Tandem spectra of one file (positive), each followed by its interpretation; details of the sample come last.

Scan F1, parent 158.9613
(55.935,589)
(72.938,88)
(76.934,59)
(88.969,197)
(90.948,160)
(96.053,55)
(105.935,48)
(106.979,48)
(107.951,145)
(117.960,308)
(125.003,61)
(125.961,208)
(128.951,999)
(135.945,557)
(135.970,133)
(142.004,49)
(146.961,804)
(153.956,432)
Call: Likely inorganic or metal-containing ion. Estimated probability 0.80. Retention 0.8 min.

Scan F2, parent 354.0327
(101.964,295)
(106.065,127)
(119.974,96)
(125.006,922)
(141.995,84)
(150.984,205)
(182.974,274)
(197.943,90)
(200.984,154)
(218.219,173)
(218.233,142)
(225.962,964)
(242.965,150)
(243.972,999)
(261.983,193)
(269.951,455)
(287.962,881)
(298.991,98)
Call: Likely inorganic or metal-containing ion. Estimated probability 0.80. Retention 1.1 min.

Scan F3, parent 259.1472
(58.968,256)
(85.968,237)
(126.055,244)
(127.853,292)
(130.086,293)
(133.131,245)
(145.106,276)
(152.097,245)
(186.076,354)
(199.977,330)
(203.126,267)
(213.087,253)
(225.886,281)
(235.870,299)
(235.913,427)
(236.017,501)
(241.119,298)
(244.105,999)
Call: Fragments with one fitting formula: 130.086 C6H12NO2+, 126.055 C6H8NO2+. No confident formula. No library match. Retention 1.1 min.

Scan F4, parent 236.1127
(57.071,48) [C4H9+]
(60.045,55) [C2H6NO+]
(84.045,190) [C4H6NO+]
(84.960,52)
(96.045,63) [C5H6NO+]
(97.029,51) [C5H5O2+]
(98.061,58) [C5H8NO+]
(126.055,633) [C6H8NO2+]
(137.060,57) [C8H9O2+ (loss of CH9NO4)]
(138.055,999) [C7H8NO2+ (loss of C2H10O4)]
(144.066,350) [C6H10NO3+ (loss of C3H8O3)]
(156.036,58)
(168.065,340) [C8H10NO3+ (loss of CH8O3)]
(186.076,318) [C8H12NO4+ (loss of CH6O2)]
(204.087,339) [C8H14NO5+ (loss of CH4O)]
(212.964,48)
(217.927,352)
(230.957,62)
Call: [M+H]+ of C9H17NO6; probably Methyl 2-acetamido-2-deoxy-glucopyranoside, COC1OC(CO)C(O)C(O)C1NC(C)=O or a near isomer. Likely class: Organooxygen compounds. Estimated probability 0.74. Retention 1.0 min.

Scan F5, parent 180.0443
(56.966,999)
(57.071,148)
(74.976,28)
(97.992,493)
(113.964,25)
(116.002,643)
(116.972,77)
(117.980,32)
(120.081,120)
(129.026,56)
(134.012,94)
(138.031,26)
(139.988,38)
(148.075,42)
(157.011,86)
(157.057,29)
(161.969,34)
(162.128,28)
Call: Probably not a sample metabolite as such: calcium adduct ion, CaC6H10N3O+. Estimated probability 0.53. Retention 1.1 min.

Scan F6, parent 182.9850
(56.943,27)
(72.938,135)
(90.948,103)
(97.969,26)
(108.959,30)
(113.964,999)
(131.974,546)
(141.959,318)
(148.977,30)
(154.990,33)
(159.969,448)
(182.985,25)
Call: Likely inorganic or metal-containing ion. Estimated probability 0.80. Retention 0.8 min.

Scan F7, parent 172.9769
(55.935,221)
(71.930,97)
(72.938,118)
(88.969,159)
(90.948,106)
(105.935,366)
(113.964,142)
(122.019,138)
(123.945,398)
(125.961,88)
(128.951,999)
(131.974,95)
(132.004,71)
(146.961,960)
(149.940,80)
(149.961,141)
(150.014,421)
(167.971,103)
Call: Likely inorganic or metal-containing ion. Estimated probability 0.80. Retention 1.0 min.

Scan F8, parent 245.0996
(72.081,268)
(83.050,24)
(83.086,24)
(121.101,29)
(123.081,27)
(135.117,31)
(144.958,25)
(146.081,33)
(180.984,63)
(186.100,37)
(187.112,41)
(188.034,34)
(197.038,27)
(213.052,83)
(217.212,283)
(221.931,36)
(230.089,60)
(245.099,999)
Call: Fragments with one fitting formula: 121.101 C9H13+, 83.086 C6H11+, 83.050 C5H7O+, 72.081 C4H10N+. No confident formula. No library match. Retention 1.0 min.

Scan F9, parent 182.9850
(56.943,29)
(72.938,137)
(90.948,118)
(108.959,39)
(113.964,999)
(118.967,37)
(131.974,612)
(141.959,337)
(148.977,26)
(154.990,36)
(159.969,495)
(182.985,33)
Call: Likely inorganic or metal-containing ion. Estimated probability 0.80. Retention 1.1 min.

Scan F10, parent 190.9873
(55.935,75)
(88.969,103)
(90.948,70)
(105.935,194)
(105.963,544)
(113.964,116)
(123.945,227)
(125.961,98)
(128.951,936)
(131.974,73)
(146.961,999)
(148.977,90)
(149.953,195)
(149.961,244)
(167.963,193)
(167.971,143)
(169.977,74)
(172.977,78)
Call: Likely inorganic or metal-containing ion. Estimated probability 0.80. Retention 1.0 min.

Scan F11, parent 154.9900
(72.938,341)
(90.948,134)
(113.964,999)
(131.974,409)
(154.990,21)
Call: Likely inorganic or metal-containing ion. Estimated probability 0.80. Retention 1.1 min.

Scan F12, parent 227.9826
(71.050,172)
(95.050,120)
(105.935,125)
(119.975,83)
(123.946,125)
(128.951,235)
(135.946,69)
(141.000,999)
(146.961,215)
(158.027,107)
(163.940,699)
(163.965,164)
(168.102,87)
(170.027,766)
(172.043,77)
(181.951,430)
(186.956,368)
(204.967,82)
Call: Likely inorganic or metal-containing ion. Estimated probability 0.80. Retention 1.1 min.

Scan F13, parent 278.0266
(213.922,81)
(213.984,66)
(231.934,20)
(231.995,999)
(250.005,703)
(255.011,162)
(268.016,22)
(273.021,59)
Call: Likely metal adduct ion. Estimated probability 0.59. Retention 1.1 min.

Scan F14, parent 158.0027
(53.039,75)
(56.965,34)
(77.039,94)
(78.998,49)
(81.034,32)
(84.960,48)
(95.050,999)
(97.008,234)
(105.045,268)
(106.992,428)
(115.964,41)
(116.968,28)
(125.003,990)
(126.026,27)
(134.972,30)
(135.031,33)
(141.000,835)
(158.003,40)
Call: Fragments with one fitting formula: 77.039 C6H5+. No confident formula. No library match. Retention 1.1 min.

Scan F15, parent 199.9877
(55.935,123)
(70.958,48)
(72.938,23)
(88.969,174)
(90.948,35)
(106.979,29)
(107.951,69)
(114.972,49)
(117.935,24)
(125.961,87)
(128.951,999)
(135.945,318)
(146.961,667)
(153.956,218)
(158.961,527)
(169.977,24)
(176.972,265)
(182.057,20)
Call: Likely inorganic or metal-containing ion. Estimated probability 0.80. Retention 0.8 min.

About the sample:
Source given for the study: environmental samples
Preparation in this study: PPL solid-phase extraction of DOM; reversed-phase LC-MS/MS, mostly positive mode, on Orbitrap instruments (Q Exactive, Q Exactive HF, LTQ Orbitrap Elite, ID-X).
Sample metadata: extract: PPL solid-phase extraction; material: algae extract 15% in marine DOM; method: laboratory 8
Dataset: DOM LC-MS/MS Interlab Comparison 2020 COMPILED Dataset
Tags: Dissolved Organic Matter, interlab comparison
